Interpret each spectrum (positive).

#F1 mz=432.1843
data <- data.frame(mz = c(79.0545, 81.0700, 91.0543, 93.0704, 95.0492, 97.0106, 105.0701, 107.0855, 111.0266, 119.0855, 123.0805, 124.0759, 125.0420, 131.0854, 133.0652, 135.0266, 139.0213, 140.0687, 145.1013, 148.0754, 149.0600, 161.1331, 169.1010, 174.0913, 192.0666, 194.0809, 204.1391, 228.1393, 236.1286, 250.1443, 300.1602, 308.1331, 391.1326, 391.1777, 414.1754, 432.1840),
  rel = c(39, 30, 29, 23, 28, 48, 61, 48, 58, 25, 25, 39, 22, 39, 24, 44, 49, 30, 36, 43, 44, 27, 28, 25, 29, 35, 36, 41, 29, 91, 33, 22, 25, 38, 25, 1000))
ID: Candidate ion formulas, none certain: C23H30NO5S+ (score 0.90, explains 91%). If right, neutral C23H29NO5S, [M+H]+. If C23H30NO5S+: fragments: 414.1754 C23H28NO4S+, 300.1602 C18H22NO3+, 250.1443 C14H20NO3+, 236.1286 C13H18NO3+, 228.1393 C15H18NO+, 204.1391 C13H18NO+, 194.0809 C10H12NO3+, 192.0666 C10H10NO3+, 174.0913 C11H12NO+, 169.1010 C13H13+, 161.1331 C12H17+, 149.0600 C9H9O2+, 148.0754 C9H10NO+, 145.1013 C11H13+, 139.0213 C7H7OS+, 135.0266 C8H7S+, 133.0652 C9H9O+, 131.0854 C10H11+, 125.0420 C7H9S+, 124.0759 C7H10NO+, 123.0805 C8H11O+, 119.0855 C9H11+, 111.0266 C6H7S+, 107.0855 C8H11+, 105.0701 C8H9+, 97.0106 C5H5S+, 95.0492 C6H7O+, 93.0704 C7H9+, 91.0543 C7H7+, 81.0700 C6H9+, 79.0545 C6H7+. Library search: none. Eluted at 5.4 min.

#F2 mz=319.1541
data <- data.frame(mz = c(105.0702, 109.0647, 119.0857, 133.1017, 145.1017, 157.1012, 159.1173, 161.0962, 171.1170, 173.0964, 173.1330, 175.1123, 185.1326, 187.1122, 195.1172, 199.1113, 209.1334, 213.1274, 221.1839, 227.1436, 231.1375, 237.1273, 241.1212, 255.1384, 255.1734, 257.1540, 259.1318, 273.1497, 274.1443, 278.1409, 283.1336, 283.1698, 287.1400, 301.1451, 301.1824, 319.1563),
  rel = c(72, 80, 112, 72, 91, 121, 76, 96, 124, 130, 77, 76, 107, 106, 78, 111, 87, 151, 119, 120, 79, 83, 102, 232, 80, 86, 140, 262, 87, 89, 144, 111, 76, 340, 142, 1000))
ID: Precursor loses 2 H2O to 283.1336, CH2O2 to 273.1497, CH2O2 + H2O to 255.1384, C6H10O4 to 173.0964. Fragments with one fitting formula: 173.1330 C13H17+, 171.1170 C13H15+, 159.1173 C12H15+, 157.1012 C12H13+, 145.1017 C11H13+, 133.1017 C10H13+, 119.0857 C9H11+, 109.0647 C7H9O+, 105.0702 C8H9+. Formula: undetermined. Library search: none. Eluted at 5.3 min.

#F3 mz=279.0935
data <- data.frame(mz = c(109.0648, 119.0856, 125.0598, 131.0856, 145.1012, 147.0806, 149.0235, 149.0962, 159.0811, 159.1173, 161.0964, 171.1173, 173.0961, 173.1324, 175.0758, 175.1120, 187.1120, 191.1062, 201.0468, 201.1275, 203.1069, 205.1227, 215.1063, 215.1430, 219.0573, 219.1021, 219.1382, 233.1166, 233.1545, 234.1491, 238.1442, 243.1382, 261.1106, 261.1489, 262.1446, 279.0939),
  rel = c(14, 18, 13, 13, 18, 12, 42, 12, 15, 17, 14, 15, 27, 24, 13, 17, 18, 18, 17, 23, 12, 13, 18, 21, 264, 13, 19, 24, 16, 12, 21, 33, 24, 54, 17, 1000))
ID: The ion is C18H16OP+. A better scan would help confirm this. Eluted at 5.4 min.

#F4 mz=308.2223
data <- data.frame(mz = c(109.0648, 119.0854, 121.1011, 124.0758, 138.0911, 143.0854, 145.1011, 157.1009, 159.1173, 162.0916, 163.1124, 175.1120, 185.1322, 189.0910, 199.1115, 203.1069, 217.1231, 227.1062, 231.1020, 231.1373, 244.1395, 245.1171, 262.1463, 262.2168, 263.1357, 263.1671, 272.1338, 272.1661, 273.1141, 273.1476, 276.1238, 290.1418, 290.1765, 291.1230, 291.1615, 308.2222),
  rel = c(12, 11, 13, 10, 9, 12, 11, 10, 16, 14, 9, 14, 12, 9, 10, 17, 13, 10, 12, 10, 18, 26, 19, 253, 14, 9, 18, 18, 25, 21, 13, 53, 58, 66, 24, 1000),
  assignment = c("C7H9O+ (C11H21NO2 lost)", "C9H11+ (C9H19NO3 lost)", "C9H13+ (C9H17NO3 lost)", "C7H10NO+ (C11H20O2 lost)", NA, "C11H11+ (C7H19NO3 lost)", "C11H13+ (C7H17NO3 lost)", "C12H13+ (C6H17NO3 lost)", "C12H15+ (C6H15NO3 lost)", "C10H12NO+ (C8H18O2 lost)", NA, "C12H15O+ (C6H15NO2 lost)", NA, NA, NA, NA, NA, NA, NA, NA, NA, NA, NA, "C17H28NO+ (CH2O2 lost)", NA, NA, NA, NA, NA, NA, NA, NA, NA, NA, NA, "C18H30NO3+ precursor"))
ID: Likely formula C18H29NO3 ([M+H]+, ion C18H30NO3+). (p = 0.82). Eluted at 5.3 min.
Ranked candidates for C18H29NO3 [M+H]+: 12% CCCCCCCCCNC(Cc1ccc(O)cc1)C(=O)O; 6% CCCCCCCC(C)NC(Cc1ccc(O)cc1)C(=O)O; 82% other

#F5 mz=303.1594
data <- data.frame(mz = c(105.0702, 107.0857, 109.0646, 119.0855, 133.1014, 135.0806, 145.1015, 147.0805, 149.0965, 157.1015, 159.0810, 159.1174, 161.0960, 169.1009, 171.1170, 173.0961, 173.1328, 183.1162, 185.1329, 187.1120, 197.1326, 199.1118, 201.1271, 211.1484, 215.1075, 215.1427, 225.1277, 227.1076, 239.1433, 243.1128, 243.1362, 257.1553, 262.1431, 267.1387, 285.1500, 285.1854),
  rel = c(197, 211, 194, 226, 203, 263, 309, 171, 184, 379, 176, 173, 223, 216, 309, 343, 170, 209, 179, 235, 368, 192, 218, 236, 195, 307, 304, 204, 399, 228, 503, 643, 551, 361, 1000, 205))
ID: Precursor loses H2O to 285.1500, 2 H2O to 267.1387, CH2O2 + H2O to 239.1433, C6H10O4 to 157.1015. Fragments with one fitting formula: 173.1328 C13H17+, 171.1170 C13H15+, 169.1009 C13H13+, 159.1174 C12H15+, 157.1015 C12H13+, 149.0965 C10H13O+, 145.1015 C11H13+, 135.0806 C9H11O+, 133.1014 C10H13+, 119.0855 C9H11+, 109.0646 C7H9O+, 107.0857 C8H11+, 105.0702 C8H9+. Formula: undetermined. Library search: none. Eluted at 5.3 min.

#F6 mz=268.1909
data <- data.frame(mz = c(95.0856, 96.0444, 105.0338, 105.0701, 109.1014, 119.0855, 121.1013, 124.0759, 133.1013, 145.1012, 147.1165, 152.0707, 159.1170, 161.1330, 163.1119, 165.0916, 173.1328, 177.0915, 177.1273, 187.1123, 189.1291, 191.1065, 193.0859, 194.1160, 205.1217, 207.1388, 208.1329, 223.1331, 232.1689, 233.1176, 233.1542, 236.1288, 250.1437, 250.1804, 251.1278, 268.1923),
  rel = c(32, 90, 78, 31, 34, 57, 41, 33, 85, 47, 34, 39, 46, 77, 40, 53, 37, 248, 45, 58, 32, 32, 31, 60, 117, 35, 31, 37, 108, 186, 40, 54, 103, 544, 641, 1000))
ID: Likely formula C15H25NO3 ([M+H]+, ion C15H26NO3+). Eluted at 5.4 min.

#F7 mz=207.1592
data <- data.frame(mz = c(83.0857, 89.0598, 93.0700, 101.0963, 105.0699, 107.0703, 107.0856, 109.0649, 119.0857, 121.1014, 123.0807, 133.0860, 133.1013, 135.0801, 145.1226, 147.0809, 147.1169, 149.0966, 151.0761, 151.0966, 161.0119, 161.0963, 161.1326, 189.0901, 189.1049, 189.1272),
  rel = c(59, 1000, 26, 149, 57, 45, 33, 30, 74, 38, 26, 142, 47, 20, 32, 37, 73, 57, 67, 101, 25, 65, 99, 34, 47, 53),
  assignment = c("C6H11+ (C4H12O4 lost)", "C4H9O2+ (C6H14O2 lost)", NA, "C6H13O+ (C4H10O3 lost)", "C8H9+ (C2H14O4 lost)", "C4H11O3+ (C6H12O lost)", NA, NA, "C9H11+ (CH12O4 lost)", NA, NA, "C6H13O3+ (C4H10O lost)", NA, NA, NA, NA, NA, NA, NA, "C6H15O4+ (C4H8 lost)", NA, NA, NA, NA, NA, NA))
ID: Likely Triethylene glycol monobutyl ether, CCCCOCCOCCOCCO or a close isomer (C10H22O4, [M+H]+). Class: Organooxygen compounds. (p = 0.73). Eluted at 5.3 min.
Ranked candidates for C10H22O4 [M+H]+: 19% Triethylene glycol monobutyl ether, CCCCOCCOCCOCCO; 81% other

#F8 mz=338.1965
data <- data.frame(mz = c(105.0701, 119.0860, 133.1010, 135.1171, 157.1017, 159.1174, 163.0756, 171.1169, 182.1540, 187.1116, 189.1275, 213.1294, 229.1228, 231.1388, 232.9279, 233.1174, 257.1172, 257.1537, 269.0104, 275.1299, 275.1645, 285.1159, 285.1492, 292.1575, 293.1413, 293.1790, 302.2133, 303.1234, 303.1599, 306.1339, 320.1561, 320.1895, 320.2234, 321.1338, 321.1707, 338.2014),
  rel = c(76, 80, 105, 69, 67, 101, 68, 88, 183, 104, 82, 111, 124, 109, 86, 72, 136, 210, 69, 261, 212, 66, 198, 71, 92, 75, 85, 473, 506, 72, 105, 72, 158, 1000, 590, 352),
  assignment = c("C8H9+", "C9H11+", "C10H13+", "C10H15+", "C12H13+ (C6H15NO5 lost)", "C12H15+ (C6H13NO5 lost)", "C10H11O2+ (C8H17NO3 lost)", "C13H15+ (C5H13NO5 lost)", "C11H20NO+ (C7H8O4 lost)", "C13H15O+ (C5H13NO4 lost)", "C13H17O+ (C5H11NO4 lost)", NA, "C15H17O2+ (C3H11NO3 lost)", "C15H19O2+ (C3H9NO3 lost)", NA, "C14H17O3+ (C4H11NO2 lost)", "C16H17O3+ (C2H11NO2 lost)", "C17H21O2+ (CH7NO3 lost)", NA, NA, "C17H23O3+ (CH5NO2 lost)", NA, "C18H21O3+ (2 H2O + NH3 lost)", NA, NA, NA, NA, NA, "C18H23O4+ (H2O + NH3 lost)", NA, NA, NA, NA, NA, "C18H25O5+ (NH3 lost)", NA))
ID: Likely formula C18H24O5 ([M+NH4]+, ion C18H28NO5+). (p = 0.92). Eluted at 5.4 min.

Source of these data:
Source given for the study: environmental samples
Acquired on: Q Exactive
Extract: solid phase extraction (PPL), methanol
Material: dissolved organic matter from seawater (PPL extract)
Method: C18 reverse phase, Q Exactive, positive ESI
Title: Lab ETNP 2017 and 2018
MassIVE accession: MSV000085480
